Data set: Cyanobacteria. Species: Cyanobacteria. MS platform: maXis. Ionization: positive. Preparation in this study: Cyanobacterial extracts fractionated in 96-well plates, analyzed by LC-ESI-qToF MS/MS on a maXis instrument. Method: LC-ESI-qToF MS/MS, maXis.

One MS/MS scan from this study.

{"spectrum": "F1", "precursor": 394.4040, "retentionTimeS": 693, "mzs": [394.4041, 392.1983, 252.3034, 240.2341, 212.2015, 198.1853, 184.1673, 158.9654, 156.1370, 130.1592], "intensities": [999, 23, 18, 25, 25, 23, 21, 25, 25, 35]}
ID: Ion formula probably C26H52NO+.
